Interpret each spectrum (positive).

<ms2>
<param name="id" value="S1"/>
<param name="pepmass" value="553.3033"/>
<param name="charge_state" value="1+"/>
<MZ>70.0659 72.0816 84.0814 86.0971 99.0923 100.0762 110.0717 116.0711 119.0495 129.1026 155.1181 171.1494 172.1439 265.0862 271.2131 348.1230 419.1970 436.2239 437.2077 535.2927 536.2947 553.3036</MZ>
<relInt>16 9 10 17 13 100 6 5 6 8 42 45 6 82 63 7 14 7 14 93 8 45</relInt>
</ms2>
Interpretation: Neutral losses: H2O to 535.2927. Small ions: 99.0923 C5H11N2+, 86.0971 C5H12N+, 84.0814 C5H10N+, 72.0816 C4H10N+, 70.0659 C4H8N+. Tentative formulas, best first: C30H41N4O6+ 0.31. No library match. Eluted at 505 s.

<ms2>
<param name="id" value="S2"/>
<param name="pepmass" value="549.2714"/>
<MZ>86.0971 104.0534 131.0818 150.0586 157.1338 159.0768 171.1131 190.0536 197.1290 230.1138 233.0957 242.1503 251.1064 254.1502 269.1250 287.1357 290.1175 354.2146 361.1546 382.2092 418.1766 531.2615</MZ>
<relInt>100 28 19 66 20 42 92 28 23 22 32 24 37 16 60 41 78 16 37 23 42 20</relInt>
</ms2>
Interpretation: Neutral losses: H2O to 531.2615. Small ions: 159.0768 C6H11N2O3+, 131.0818 C5H11N2O2+, 86.0971 C5H12N+. No formula scored well. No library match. Eluted at 505 s.

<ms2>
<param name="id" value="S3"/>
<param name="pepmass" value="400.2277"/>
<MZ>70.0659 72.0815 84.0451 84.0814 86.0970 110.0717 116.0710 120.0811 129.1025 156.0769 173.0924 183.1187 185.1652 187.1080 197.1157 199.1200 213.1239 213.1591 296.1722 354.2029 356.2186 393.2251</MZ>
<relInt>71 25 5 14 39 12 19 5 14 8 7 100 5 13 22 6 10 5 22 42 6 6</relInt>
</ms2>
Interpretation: Small ions: 173.0924 C7H13N2O3+, 156.0769 C6H10N3O2+, 120.0811 C8H10N+, 116.0710 C5H10NO2+, 86.0970 C5H12N+, 84.0814 C5H10N+, 84.0451 C4H6NO+, 72.0815 C4H10N+, 70.0659 C4H8N+. No formula scored well. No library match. Eluted at 506 s.

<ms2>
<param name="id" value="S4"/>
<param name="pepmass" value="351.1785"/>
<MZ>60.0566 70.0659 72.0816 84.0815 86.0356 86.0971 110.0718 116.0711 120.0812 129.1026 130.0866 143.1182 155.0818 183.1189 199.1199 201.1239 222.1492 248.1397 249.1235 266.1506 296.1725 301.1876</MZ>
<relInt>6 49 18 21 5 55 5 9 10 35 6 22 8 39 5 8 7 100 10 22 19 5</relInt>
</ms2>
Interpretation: Best ion formula, uncertain: C14H27N2O8+. The call may need more than this one scan. Eluted at 506 s.
Peaks:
  m/z 70.0659 C4H8N+
  m/z 72.0816 C4H10N+
  m/z 84.0815 C5H10N+
  m/z 86.0971 C5H12N+
  m/z 116.0711 C5H10NO2+
  m/z 120.0812 C8H10N+
  m/z 129.1026 C6H13N2O+
  m/z 130.0866 C6H12NO2+
  m/z 143.1182 C7H15N2O+
  m/z 155.0818 C7H11N2O2+ loss of C7H16O6
  m/z 201.1239 C9H17N2O3+ loss of C5H10O5
  m/z 222.1492 C13H20NO2+ loss of CH7NO6
  m/z 249.1235 C13H17N2O3+ loss of CH10O5
  m/z 296.1725 C12H26NO7+ loss of C2HNO

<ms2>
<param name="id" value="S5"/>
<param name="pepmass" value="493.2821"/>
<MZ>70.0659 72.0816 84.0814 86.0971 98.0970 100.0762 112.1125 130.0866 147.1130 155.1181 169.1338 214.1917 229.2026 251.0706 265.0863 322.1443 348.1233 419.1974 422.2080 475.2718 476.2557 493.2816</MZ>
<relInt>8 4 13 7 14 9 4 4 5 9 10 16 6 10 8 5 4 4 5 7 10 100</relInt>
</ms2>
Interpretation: [M+H]+ of C28H36N4O4; a weak lead is O=C1C2c3cc(ccc3OC2c2ccc(O)cc2)C2CC(O)=NCCCN1CCCCNCCCN2 or something close to it. Eluted at 506 s.
Structure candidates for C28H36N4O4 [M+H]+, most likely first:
  0.33 O=C1C2c3cc(ccc3OC2c2ccc(O)cc2)C2CC(O)=NCCCN1CCCCNCCCN2
  0.13 O=C1CC2NCCCNCCCCN(CCCN1)C(=O)C=Cc1ccc(O)c(c1)Oc1ccc2cc1
  0.05 O=C1CC2NCCCNCCCCN(CCCN1)C(=O)C1c3c(cccc32)OC1c1ccc(O)cc1
  0.49 none of these
Peaks:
  m/z 70.0659 C4H8N+
  m/z 72.0816 C4H10N+
  m/z 84.0814 C5H10N+
  m/z 86.0971 C5H12N+
  m/z 98.0970 C6H12N+
  m/z 100.0762 C5H10NO+
  m/z 112.1125 C7H14N+
  m/z 130.0866 C6H12NO2+
  m/z 147.1130 C6H15N2O2+
  m/z 155.1181 C8H15N2O+
  m/z 169.1338 C9H17N2O+
  m/z 214.1917 C11H24N3O+
  m/z 229.2026 C11H25N4O+
  m/z 251.0706 C16H11O3+
  m/z 265.0863 C17H13O3+
  m/z 322.1443 C20H20NO3+ loss of C8H17N3O
  m/z 419.1974 C25H27N2O4+ loss of C3H10N2
  m/z 422.2080 C24H28N3O4+ loss of C4H9N
  m/z 475.2718 C28H35N4O3+ loss of H2O
  m/z 476.2557 C28H34N3O4+ loss of NH3
  m/z 493.2816 C28H37N4O4+ (precursor)

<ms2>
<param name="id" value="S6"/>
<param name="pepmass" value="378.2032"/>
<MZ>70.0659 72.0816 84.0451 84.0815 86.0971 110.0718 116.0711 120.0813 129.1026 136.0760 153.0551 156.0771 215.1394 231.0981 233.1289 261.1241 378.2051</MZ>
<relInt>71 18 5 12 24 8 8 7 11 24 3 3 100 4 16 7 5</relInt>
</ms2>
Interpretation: [M+H]+ of C19H27N3O5; a weak lead is Tyr-Pro-Val, CC(C)C(NC(=O)C1CCCN1C(=O)C(N)Cc1ccc(O)cc1)C(=O)O or something close to it. Eluted at 506 s.
Structure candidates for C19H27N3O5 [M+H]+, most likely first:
  0.63 Tyr-Pro-Val, CC(C)C(NC(=O)C1CCCN1C(=O)C(N)Cc1ccc(O)cc1)C(=O)O
  0.03 Pro-Tyr-Val, CC(C)C(NC(=O)C(Cc1ccc(O)cc1)NC(=O)C1CCCN1)C(=O)O
  0.34 none of these
Peaks:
  m/z 70.0659 C4H8N+
  m/z 72.0816 C4H10N+
  m/z 84.0451 C4H6NO+
  m/z 84.0815 C5H10N+
  m/z 86.0971 C5H12N+
  m/z 110.0718 C5H8N3+
  m/z 116.0711 C5H10NO2+
  m/z 120.0813 C8H10N+
  m/z 129.1026 C6H13N2O+
  m/z 136.0760 C8H10NO+
  m/z 215.1394 C10H19N2O3+ loss of C9H9NO2
  m/z 233.1289 C13H17N2O2+ loss of C6H11NO3
  m/z 261.1241 C14H17N2O3+ loss of C5H11NO2
  m/z 378.2051 C19H28N3O5+ (precursor)

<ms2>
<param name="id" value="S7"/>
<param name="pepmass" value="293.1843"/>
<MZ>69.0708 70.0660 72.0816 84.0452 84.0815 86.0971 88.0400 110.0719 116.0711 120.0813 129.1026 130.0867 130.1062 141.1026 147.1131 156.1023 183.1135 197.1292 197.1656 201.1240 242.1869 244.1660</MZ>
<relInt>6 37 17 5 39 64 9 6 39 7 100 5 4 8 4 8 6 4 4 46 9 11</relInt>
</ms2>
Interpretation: Small ions: 116.0711 C5H10NO2+, 88.0400 C3H6NO2+, 86.0971 C5H12N+, 84.0815 C5H10N+, 84.0452 C4H6NO+, 72.0816 C4H10N+, 70.0660 C4H8N+, 69.0708 C5H9+. No formula scored well. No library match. Eluted at 507 s.

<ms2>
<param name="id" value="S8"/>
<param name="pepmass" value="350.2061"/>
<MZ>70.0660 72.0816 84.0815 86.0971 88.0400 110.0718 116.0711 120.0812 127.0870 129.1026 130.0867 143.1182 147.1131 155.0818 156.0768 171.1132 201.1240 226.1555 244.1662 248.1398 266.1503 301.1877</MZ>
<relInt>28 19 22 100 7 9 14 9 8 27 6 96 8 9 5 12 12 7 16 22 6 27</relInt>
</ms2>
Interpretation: Ion C18H28N3O4+, likely [M+H]+ of C18H27N3O4; structure open. A better scan would help confirm this. Eluted at 507 s.
Structure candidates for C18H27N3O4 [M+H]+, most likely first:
  0.10 CC(=O)NCCCNCCCCNC(=O)C=Cc1ccc(O)c(O)c1 (in silico)
  0.90 none of these
Peaks:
  m/z 70.0660 C4H8N+
  m/z 72.0816 C4H10N+
  m/z 84.0815 C5H10N+
  m/z 86.0971 C5H12N+
  m/z 88.0400 C3H6NO2+
  m/z 110.0718 C5H8N3+
  m/z 116.0711 C5H10NO2+
  m/z 120.0812 C8H10N+
  m/z 127.0870 C6H11N2O+
  m/z 129.1026 C6H13N2O+
  m/z 130.0867 C6H12NO2+
  m/z 143.1182 C7H15N2O+
  m/z 147.1131 C6H15N2O2+
  m/z 155.0818 C7H11N2O2+ loss of C11H17NO2
  m/z 156.0768 C6H10N3O2+ loss of C12H18O2
  m/z 171.1132 C8H15N2O2+ loss of C10H13NO2
  m/z 201.1240 C9H17N2O3+ loss of C9H11NO
  m/z 226.1555 C11H20N3O2+ loss of C7H8O2
  m/z 244.1662 C11H22N3O3+ loss of C7H6O
  m/z 248.1398 C13H18N3O2+ loss of C5H10O2
  m/z 266.1503 C13H20N3O3+ loss of C5H8O

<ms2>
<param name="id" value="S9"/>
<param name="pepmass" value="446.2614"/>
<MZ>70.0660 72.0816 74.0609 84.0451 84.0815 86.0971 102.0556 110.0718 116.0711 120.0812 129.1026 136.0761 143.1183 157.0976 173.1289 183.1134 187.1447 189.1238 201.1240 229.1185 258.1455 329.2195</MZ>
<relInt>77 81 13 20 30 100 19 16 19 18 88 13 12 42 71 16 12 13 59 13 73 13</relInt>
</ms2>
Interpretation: Ion C19H36N5O7+, likely [M+H]+ of C19H35N5O7; structure open. A better scan would help confirm this. Eluted at 507 s.
Peaks:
  m/z 70.0660 C4H8N+
  m/z 72.0816 C4H10N+
  m/z 74.0609 C3H8NO+
  m/z 84.0451 C4H6NO+
  m/z 84.0815 C5H10N+
  m/z 86.0971 C5H12N+
  m/z 102.0556 C4H8NO2+
  m/z 110.0718 C5H8N3+
  m/z 116.0711 C5H10NO2+
  m/z 120.0812 C8H10N+
  m/z 129.1026 C6H13N2O+
  m/z 136.0761 C8H10NO+
  m/z 143.1183 C7H15N2O+
  m/z 157.0976 C7H13N2O2+
  m/z 173.1289 C8H17N2O2+
  m/z 183.1134 C9H15N2O2+
  m/z 187.1447 C9H19N2O2+
  m/z 189.1238 C8H17N2O3+
  m/z 201.1240 C9H17N2O3+
  m/z 229.1185 C10H17N2O4+
  m/z 258.1455 C11H20N3O4+ loss of C8H16N2O3
  m/z 329.2195 C15H29N4O4+ loss of C4H7NO3

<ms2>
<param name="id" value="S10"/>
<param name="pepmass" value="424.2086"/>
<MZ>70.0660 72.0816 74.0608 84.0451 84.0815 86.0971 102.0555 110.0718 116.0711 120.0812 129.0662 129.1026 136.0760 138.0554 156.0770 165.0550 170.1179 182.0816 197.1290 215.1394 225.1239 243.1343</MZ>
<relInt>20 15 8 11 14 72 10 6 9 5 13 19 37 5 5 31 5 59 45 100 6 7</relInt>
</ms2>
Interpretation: [M+H]+ of C20H29N3O7; a weak lead is Glu-Leu-Tyr, CC(C)CC(NC(=O)C(N)CCC(=O)O)C(=O)NC(Cc1ccc(O)cc1)C(=O)O or something close to it. Likely class: Polypeptides. Eluted at 508 s.
Structure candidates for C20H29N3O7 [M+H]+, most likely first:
  0.07 Glu-Leu-Tyr, CC(C)CC(NC(=O)C(N)CCC(=O)O)C(=O)NC(Cc1ccc(O)cc1)C(=O)O
  0.05 Leu-Glu-Tyr, CC(C)CC(N)C(=O)NC(CCC(=O)O)C(=O)NC(Cc1ccc(O)cc1)C(=O)O
  0.04 Glu-Ile-Tyr, CCC(C)C(NC(=O)C(N)CCC(=O)O)C(=O)NC(Cc1ccc(O)cc1)C(=O)O
  0.03 Ile-Glu-Tyr, CCC(C)C(N)C(=O)NC(CCC(=O)O)C(=O)NC(Cc1ccc(O)cc1)C(=O)O
  0.81 none of these
Peaks:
  m/z 70.0660 C4H8N+
  m/z 72.0816 C4H10N+
  m/z 74.0608 C3H8NO+
  m/z 84.0451 C4H6NO+
  m/z 84.0815 C5H10N+
  m/z 86.0971 C5H12N+
  m/z 102.0555 C4H8NO2+
  m/z 110.0718 C5H8N3+
  m/z 116.0711 C5H10NO2+
  m/z 120.0812 C8H10N+
  m/z 129.0662 C5H9N2O2+
  m/z 129.1026 C6H13N2O+
  m/z 136.0760 C8H10NO+
  m/z 138.0554 C7H8NO2+
  m/z 156.0770 C6H10N3O2+
  m/z 165.0550 C9H9O3+
  m/z 170.1179 C9H16NO2+
  m/z 182.0816 C9H12NO3+
  m/z 197.1290 C10H17N2O2+
  m/z 215.1394 C10H19N2O3+
  m/z 225.1239 C11H17N2O3+ loss of C9H13NO4
  m/z 243.1343 C11H19N2O4+ loss of C9H11NO3

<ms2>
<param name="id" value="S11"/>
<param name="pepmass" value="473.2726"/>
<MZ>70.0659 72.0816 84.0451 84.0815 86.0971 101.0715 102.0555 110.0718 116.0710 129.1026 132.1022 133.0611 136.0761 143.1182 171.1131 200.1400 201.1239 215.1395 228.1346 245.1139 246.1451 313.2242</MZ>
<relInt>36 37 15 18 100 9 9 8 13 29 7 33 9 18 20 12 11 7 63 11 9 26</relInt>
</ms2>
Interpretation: Best ion formula, uncertain: C20H37N6O7+. This ion alone may not settle the call. Eluted at 508 s.
Peaks:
  m/z 70.0659 C4H8N+
  m/z 72.0816 C4H10N+
  m/z 84.0451 C4H6NO+
  m/z 84.0815 C5H10N+
  m/z 86.0971 C5H12N+
  m/z 101.0715 C4H9N2O+
  m/z 102.0555 C4H8NO2+
  m/z 110.0718 C5H8N3+
  m/z 116.0710 C5H10NO2+
  m/z 129.1026 C6H13N2O+
  m/z 132.1022 C6H14NO2+
  m/z 133.0611 C4H9N2O3+
  m/z 136.0761 C8H10NO+
  m/z 143.1182 C7H15N2O+
  m/z 171.1131 C8H15N2O2+
  m/z 200.1400 C9H18N3O2+
  m/z 201.1239 C9H17N2O3+
  m/z 215.1395 C10H19N2O3+
  m/z 228.1346 C10H18N3O3+
  m/z 245.1139 C10H17N2O5+
  m/z 246.1451 C10H20N3O4+
  m/z 313.2242 C15H29N4O3+ loss of C5H8N2O4

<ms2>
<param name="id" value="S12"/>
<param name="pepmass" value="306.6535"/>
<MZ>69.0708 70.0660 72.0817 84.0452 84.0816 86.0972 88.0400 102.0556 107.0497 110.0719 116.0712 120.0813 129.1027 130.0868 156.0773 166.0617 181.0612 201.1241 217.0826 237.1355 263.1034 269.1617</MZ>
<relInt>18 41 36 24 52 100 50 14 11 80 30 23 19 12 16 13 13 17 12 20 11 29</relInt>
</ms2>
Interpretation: Small ions: 102.0556 C4H8NO2+, 88.0400 C3H6NO2+, 86.0972 C5H12N+, 84.0816 C5H10N+, 84.0452 C4H6NO+, 72.0817 C4H10N+, 70.0660 C4H8N+, 69.0708 C5H9+. No formula scored well. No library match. Eluted at 508 s.

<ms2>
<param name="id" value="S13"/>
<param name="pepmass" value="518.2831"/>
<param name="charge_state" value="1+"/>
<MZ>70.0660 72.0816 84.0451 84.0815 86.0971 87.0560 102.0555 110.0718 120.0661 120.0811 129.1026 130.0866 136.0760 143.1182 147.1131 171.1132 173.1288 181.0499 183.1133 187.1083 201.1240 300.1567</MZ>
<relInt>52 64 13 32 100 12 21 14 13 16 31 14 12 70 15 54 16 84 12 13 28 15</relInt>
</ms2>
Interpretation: Ion C22H40N5O9+, likely [M+H]+ of C22H39N5O9; structure open. A better scan would help confirm this. Eluted at 508 s.
Peaks:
  m/z 70.0660 C4H8N+
  m/z 72.0816 C4H10N+
  m/z 84.0451 C4H6NO+
  m/z 84.0815 C5H10N+
  m/z 86.0971 C5H12N+
  m/z 87.0560 C3H7N2O+
  m/z 102.0555 C4H8NO2+
  m/z 110.0718 C5H8N3+
  m/z 120.0661 C4H10NO3+
  m/z 120.0811 C8H10N+
  m/z 129.1026 C6H13N2O+
  m/z 130.0866 C6H12NO2+
  m/z 136.0760 C8H10NO+
  m/z 143.1182 C7H15N2O+
  m/z 147.1131 C6H15N2O2+
  m/z 171.1132 C8H15N2O2+
  m/z 173.1288 C8H17N2O2+
  m/z 181.0499 C9H9O4+
  m/z 183.1133 C9H15N2O2+
  m/z 187.1083 C8H15N2O3+
  m/z 201.1240 C9H17N2O3+
  m/z 300.1567 C13H22N3O5+

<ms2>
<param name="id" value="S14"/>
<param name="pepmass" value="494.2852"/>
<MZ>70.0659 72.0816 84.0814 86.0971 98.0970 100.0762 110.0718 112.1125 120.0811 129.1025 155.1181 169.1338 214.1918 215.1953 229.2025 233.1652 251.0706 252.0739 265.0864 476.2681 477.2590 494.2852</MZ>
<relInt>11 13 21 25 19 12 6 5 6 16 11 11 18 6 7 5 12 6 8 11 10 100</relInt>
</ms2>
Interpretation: Ion C28H37N4O4+, likely [M+H]+ of C28H36N4O4; structure open. The selected precursor is its M+1 isotope peak. Eluted at 509 s.

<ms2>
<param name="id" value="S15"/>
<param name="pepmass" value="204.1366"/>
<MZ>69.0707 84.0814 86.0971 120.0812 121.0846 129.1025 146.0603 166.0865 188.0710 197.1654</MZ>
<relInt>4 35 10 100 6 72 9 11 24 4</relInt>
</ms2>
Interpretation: Small ions: 86.0971 C5H12N+, 84.0814 C5H10N+. No formula scored well. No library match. Eluted at 509 s.

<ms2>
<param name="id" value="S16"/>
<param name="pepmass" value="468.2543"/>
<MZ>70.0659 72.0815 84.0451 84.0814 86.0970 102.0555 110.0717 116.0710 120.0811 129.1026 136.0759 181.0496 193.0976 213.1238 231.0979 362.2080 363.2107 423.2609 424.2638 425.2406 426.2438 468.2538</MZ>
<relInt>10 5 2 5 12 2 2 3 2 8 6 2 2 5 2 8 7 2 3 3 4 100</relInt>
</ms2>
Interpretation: Neutral losses: C2H2O to 426.2438. Small ions: 120.0811 C8H10N+, 116.0710 C5H10NO2+, 102.0555 C4H8NO2+, 86.0970 C5H12N+, 84.0814 C5H10N+, 84.0451 C4H6NO+, 72.0815 C4H10N+, 70.0659 C4H8N+. Tentative formulas, best first: C23H38N3O5S+ 0.26. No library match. Eluted at 510 s.

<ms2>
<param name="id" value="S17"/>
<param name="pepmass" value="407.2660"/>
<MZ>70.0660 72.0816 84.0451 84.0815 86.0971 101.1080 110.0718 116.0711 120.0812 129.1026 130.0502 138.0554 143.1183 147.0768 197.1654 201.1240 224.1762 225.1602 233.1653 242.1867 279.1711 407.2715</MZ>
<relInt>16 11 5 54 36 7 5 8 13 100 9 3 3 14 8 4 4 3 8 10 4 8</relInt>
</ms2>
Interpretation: Ion C21H35N4O4+, likely [M+H]+ of C21H34N4O4; structure open. Likely class: Polypeptides. Eluted at 510 s.
Structure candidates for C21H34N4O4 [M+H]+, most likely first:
  0.17 Lys-Leu-Phe, CC(C)CC(NC(=O)C(N)CCCCN)C(=O)NC(Cc1ccccc1)C(=O)O
  0.12 Lys-Ile-Phe, CCC(C)C(NC(=O)C(N)CCCCN)C(=O)NC(Cc1ccccc1)C(=O)O
  0.05 Leu-Lys-Phe, CC(C)CC(N)C(=O)NC(CCCCN)C(=O)NC(Cc1ccccc1)C(=O)O
  0.66 none of these
Peaks:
  m/z 70.0660 C4H8N+
  m/z 72.0816 C4H10N+
  m/z 84.0451 C4H6NO+
  m/z 84.0815 C5H10N+
  m/z 86.0971 C5H12N+
  m/z 101.1080 C5H13N2+
  m/z 110.0718 C5H8N3+
  m/z 116.0711 C5H10NO2+
  m/z 120.0812 C8H10N+
  m/z 129.1026 C6H13N2O+
  m/z 130.0502 C5H8NO3+
  m/z 147.0768 C5H11N2O3+
  m/z 197.1654 C11H21N2O+
  m/z 201.1240 C9H17N2O3+
  m/z 224.1762 C12H22N3O+ loss of C9H13NO3
  m/z 233.1653 C14H21N2O+ loss of C7H14N2O3
  m/z 242.1867 C12H24N3O2+ loss of C9H11NO2
  m/z 279.1711 C15H23N2O3+ loss of C6H12N2O
  m/z 407.2715 C21H35N4O4+ (precursor)

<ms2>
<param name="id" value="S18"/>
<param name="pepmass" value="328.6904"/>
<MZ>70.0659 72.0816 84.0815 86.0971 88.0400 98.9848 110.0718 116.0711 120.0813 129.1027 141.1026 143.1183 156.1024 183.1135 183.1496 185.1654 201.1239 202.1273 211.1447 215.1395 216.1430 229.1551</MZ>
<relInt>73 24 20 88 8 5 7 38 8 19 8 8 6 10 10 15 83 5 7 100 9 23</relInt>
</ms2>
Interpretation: Small ions: 120.0813 C8H10N+, 116.0711 C5H10NO2+, 88.0400 C3H6NO2+, 86.0971 C5H12N+, 84.0815 C5H10N+, 72.0816 C4H10N+, 70.0659 C4H8N+. No formula scored well. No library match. Eluted at 510 s.

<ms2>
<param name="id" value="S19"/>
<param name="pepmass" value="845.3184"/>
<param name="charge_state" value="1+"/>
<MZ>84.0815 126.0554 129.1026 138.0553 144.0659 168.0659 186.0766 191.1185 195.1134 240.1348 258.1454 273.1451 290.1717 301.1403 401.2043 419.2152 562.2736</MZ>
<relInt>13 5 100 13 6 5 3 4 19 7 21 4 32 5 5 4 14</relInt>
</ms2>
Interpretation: Best ion formula, uncertain: C31H54N6O19P+. Eluted at 512 s.
Structure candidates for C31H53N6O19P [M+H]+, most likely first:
  0.06 CC(=O)NC1C(O)OC(COP(=O)(O)O)C(O)C1OC(C)C(=O)NC(C)C(=O)NC(CCC(=O)NC(CCCCN)C(=O)NC(C)C(=O)OC(C)C(=O)O)C(=O)O (in silico)
  0.04 CC(=O)NC1C(OP(=O)(O)O)OC(CO)C(O)C1OC(C)C(=O)NC(C)C(=O)NC(CCC(=O)NC(CCCCN)C(=O)NC(C)C(=O)OC(C)C(=O)O)C(=O)O (in silico)
  0.90 none of these
Peaks:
  m/z 84.0815 C5H10N+
  m/z 126.0554 C6H8NO2+
  m/z 129.1026 C6H13N2O+
  m/z 144.0659 C6H10NO3+
  m/z 240.1348 C11H18N3O3+
  m/z 258.1454 C11H20N3O4+
  m/z 290.1717 C12H24N3O5+

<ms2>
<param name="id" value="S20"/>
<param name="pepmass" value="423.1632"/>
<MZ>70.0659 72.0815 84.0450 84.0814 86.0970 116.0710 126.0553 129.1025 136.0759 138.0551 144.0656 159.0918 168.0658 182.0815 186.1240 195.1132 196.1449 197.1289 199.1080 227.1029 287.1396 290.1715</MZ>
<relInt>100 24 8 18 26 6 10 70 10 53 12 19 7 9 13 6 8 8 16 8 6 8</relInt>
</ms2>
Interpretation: Small ions: 159.0918 C10H11N2+, 144.0656 C6H10NO3+, 116.0710 C5H10NO2+, 86.0970 C5H12N+, 84.0814 C5H10N+, 84.0450 C4H6NO+, 72.0815 C4H10N+, 70.0659 C4H8N+. Tentative formulas, best first: C17H23N6O7+ 0.12. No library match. Eluted at 512 s.

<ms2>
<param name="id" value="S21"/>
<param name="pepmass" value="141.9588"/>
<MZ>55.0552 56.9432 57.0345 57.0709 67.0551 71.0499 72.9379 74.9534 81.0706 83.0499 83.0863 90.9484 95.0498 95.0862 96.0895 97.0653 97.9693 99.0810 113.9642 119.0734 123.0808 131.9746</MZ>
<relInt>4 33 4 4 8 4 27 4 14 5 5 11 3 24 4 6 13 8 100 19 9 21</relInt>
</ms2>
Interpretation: Reads as iron adduct ion (FeC3H4NO2+). Eluted at 512 s.

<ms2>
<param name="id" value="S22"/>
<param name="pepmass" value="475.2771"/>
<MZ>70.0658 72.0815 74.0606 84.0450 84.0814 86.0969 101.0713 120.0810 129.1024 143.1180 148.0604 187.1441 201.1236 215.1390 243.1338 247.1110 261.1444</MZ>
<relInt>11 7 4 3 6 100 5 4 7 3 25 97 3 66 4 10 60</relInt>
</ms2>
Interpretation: Best ion formula, uncertain: C21H39N4O8+. Eluted at 512 s.
Peaks:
  m/z 70.0658 C4H8N+
  m/z 72.0815 C4H10N+
  m/z 74.0606 C3H8NO+
  m/z 84.0814 C5H10N+
  m/z 86.0969 C5H12N+
  m/z 101.0713 C4H9N2O+
  m/z 129.1024 C6H13N2O+
  m/z 148.0604 C5H10NO4+
  m/z 187.1441 C9H19N2O2+
  m/z 215.1390 C10H19N2O3+
  m/z 247.1110 C16H13N3+•
  m/z 261.1444 C11H21N2O5+

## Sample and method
Source: Mus musculus
Acquired on: Q-Exactive
Study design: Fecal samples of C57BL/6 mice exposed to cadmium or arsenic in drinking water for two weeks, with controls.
Medium: drinking water
Method: nanoLC Q-Exactive positive DDA
Material: feces
Time: 2 weeks exposure
Strain: C57BL/6
Project: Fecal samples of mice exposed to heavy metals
